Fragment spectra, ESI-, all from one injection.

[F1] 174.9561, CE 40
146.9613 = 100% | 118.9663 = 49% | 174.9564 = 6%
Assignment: Reads as inorganic or metal-containing ion. RT = 0.3 min

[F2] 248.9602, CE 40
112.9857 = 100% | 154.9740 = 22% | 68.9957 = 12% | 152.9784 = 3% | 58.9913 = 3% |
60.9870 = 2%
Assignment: Reads as inorganic or metal-containing ion. RT = 0.8 min

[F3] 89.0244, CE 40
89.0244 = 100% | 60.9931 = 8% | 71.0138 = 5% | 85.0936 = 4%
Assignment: Ion C3H5O3-, likely [M-H]- of C3H6O3; structure open. RT = 0.1 min.
Ranked candidates for C3H6O3 [M-H]-: 3-methyloxirane-2,2-diol, CC1OC1(O)O 0.30 | Lactic acid, CC(O)C(=O)O 0.13 | Dihydroxyacetone, O=C(CO)CO 0.11 | none of these 0.46
Fragment ions: 60.9931 CHO3- loss of C2H4 | 71.0138 C3H3O2- loss of H2O | 89.0244 precursor

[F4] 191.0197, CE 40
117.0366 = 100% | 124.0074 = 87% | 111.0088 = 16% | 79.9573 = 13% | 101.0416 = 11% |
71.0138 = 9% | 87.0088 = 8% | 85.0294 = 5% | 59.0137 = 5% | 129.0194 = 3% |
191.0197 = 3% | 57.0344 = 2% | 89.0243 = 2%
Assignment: The ion is C6H7O7-. Some main peaks are unassigned, so the spectrum may be mixed. RT = 0.7 min

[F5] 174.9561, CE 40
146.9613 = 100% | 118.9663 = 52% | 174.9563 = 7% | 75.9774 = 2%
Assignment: Reads as calcium adduct ion (CaC3H3O6-). A better scan would help confirm this. RT = 0.3 min

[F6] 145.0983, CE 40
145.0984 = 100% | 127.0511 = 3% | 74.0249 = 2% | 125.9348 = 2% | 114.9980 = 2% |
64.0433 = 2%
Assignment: Ion formula probably C6H13N2O2-. RT = 0.8 min

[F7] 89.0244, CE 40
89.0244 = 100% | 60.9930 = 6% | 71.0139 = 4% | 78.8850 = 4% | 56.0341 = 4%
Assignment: Ion C3H5O3-, likely [M-H]- of C3H6O3; structure open. RT = 0.3 min.
Ranked candidates for C3H6O3 [M-H]-: Dihydroxyacetone, O=C(CO)CO 0.44 | 3-methyloxirane-2,2-diol, CC1OC1(O)O 0.13 | Glyceraldehyde, O=CC(O)CO 0.07 | none of these 0.36
Fragment ions: 60.9930 CHO3- loss of C2H4 | 71.0139 C3H3O2- loss of H2O | 89.0244 precursor

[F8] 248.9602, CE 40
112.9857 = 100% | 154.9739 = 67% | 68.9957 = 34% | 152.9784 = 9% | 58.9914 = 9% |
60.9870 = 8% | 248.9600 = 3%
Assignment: Reads as inorganic or metal-containing ion. RT = 0.8 min

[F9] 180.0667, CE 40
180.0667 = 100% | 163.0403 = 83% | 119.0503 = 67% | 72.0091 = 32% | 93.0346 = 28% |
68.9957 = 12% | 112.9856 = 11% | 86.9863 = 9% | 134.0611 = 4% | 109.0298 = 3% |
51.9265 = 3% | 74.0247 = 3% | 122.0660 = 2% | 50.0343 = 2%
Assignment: Likely Tyrosine, NC(Cc1ccc(O)cc1)C(=O)O (C9H11NO3, [M-H]-). Class: Carboxylic acids and derivatives. RT = 0.9 min.
Ranked candidates for C9H11NO3 [M-H]-: Tyrosine, NC(Cc1ccc(O)cc1)C(=O)O 0.88 | 2-amino-3-(6-oxocyclohexa-2,4-dien-1-yl)propanoic acid, NC(CC1C=CC=CC1=O)C(=O)O 0.03 | none of these 0.09
Fragment ions: 72.0091 C2H2NO2- | 93.0346 C6H5O- from *c1ccc(O)cc1 | 119.0503 C8H7O- loss of CH3NO2 | 134.0611 C8H8NO- loss of CH2O2 | 163.0403 C9H7O3- loss of NH3 | 180.0667 precursor

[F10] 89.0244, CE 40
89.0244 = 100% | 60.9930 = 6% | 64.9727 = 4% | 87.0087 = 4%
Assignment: Ion C3H5O3-, likely [M-H]- of C3H6O3; structure open. RT = 0.5 min

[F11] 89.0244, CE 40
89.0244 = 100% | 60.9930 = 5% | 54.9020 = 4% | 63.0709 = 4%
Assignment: Ion C3H5O3-, likely [M-H]- of C3H6O3; structure open. RT = 0.0 min

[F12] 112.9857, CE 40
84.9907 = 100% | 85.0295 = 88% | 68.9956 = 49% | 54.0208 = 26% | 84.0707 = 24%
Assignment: Ion C2F3O2-, likely [M-H]- of C2HF3O2; structure open. RT = 0.7 min.
Ranked candidates for C2HF3O2 [M-H]-: Trifluoroacetic acid, O=C(O)C(F)(F)F 0.39 | 2,2-difluoro-2-hydroxyacetyl fluoride, O=C(F)C(O)(F)F 0.25 | fluoro 2,2-difluoroacetate, O=C(OF)C(F)F 0.06 | none of these 0.30
Fragment ions: 68.9956 CF3- loss of CO2 | 84.9907 CF3O- loss of CO

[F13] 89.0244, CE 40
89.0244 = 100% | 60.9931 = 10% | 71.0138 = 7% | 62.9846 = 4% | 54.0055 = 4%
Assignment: [M-H]- of C3H6O3; a weak lead is Dihydroxyacetone, O=C(CO)CO or something close to it. Class: Organooxygen compounds. RT = 0.2 min.
Ranked candidates for C3H6O3 [M-H]-: Dihydroxyacetone, O=C(CO)CO 0.44 | 3-methyloxirane-2,2-diol, CC1OC1(O)O 0.09 | Glyceraldehyde, O=CC(O)CO 0.04 | none of these 0.43
Fragment ions: 60.9931 CHO3- loss of C2H4 | 71.0138 C3H3O2- loss of H2O | 89.0244 precursor

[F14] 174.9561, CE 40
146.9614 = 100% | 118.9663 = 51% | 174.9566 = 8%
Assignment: Reads as calcium adduct ion (CaC3H3O6-). A better scan would help confirm this. RT = 0.4 min

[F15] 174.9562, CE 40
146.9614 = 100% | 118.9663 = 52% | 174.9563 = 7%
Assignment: Reads as calcium adduct ion (CaC3H3O6-). A better scan would help confirm this. RT = 0.4 min

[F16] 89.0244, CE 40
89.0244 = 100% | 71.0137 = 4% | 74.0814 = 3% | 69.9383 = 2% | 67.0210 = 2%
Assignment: Ion C3H5O3-, likely [M-H]- of C3H6O3; structure open. RT = 0.8 min

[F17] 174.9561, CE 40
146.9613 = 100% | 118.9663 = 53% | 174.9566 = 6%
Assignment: Reads as calcium adduct ion (CaC3H3O6-). A better scan would help confirm this. RT = 0.2 min

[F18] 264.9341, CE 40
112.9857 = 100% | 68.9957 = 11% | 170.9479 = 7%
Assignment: Reads as salt cluster ion (C4H4O8Na2K-). RT = 0.8 min

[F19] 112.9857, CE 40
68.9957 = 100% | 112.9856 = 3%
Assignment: Likely Trifluoroacetic acid, O=C(O)C(F)(F)F (C2HF3O2, [M-H]-). Class: Carboxylic acids and derivatives. A better scan would help confirm this. RT = 0.9 min.
Ranked candidates for C2HF3O2 [M-H]-: Trifluoroacetic acid, O=C(O)C(F)(F)F 0.77 | none of these 0.23
Fragment ions: 68.9957 CF3- loss of CO2 | 112.9856 precursor

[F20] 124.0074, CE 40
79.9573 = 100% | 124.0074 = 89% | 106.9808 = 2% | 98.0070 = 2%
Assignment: Reads as inorganic or metal-containing ion. RT = 0.7 min

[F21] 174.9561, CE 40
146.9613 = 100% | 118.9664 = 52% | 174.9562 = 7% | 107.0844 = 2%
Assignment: Reads as inorganic or metal-containing ion. RT = 0.5 min

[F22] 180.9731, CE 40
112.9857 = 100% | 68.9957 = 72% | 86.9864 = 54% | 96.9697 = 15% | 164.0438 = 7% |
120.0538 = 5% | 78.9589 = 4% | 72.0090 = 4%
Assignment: Likely Trifluoroacetic acid, O=C(O)C(F)(F)F (C2HF3O2, [M-H+HCOONa]-). This ion alone may not settle the call. RT = 0.9 min.
Fragment ions: 68.9957 CF3- | 86.9864 CHFNaO2- loss of C2F2O2 | 112.9857 C2F3O2- loss of CHNaO2

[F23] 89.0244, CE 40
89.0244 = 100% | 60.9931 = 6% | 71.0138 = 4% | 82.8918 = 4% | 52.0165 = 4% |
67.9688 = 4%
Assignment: Ion C3H5O3-, likely [M-H]- of C3H6O3; structure open. RT = 0.4 min

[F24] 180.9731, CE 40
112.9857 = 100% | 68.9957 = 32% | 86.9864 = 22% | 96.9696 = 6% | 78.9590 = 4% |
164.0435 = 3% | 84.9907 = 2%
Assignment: Likely Trifluoroacetic acid, O=C(O)C(F)(F)F (C2HF3O2, [M-H+HCOONa]-). This ion alone may not settle the call. RT = 0.8 min.
Fragment ions: 68.9957 CF3- | 86.9864 CHFNaO2- loss of C2F2O2 | 112.9857 C2F3O2- loss of CHNaO2

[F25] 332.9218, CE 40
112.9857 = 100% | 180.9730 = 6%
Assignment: Reads as salt cluster ion (C5HO6F6NaK-). RT = 0.8 min

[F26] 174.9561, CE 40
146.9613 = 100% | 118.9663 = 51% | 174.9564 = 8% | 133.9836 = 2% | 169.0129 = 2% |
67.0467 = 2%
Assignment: Reads as calcium adduct ion (CaC3H3O6-). A better scan would help confirm this. RT = 0.6 min

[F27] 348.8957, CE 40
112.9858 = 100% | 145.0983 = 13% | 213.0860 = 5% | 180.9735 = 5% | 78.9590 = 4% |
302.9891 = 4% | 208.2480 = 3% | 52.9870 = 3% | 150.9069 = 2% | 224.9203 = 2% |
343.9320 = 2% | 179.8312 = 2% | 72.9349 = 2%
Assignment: Reads as salt cluster ion (C5H3O8F3NaK2-). RT = 0.8 min

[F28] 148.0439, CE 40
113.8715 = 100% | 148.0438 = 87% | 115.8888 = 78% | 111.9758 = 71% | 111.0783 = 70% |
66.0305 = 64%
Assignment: Ion formula probably C5H10NO2S-. Some main peaks are unassigned, so the spectrum may be mixed. RT = 0.9 min

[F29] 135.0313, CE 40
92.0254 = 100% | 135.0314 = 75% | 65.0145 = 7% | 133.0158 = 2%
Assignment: The ion is C5H3N4O-. Class: Imidazopyrimidines. A better scan would help confirm this. RT = 0.7 min.
Fragment ions: 65.0145 C3HN2- loss of C2H2N2O | 92.0254 C4H2N3- loss of HNCO | 135.0314 precursor

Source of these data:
Source: Mus musculus
Mass spectrometer: Thermo Q Exactive HF hybrid Orbitrap
Study design: Metabolomics of mouse brown adipose tissue after two days of cold exposure compared with room-temperature controls. The design asks how acute cold changes the brown fat metabolome in wild-type mice.
Sample metadata: method: negative mode, BEH C18; genotype: wild type; time: 2 days; treatment: room temperature control 23 C; material: brown adipose tissue
Data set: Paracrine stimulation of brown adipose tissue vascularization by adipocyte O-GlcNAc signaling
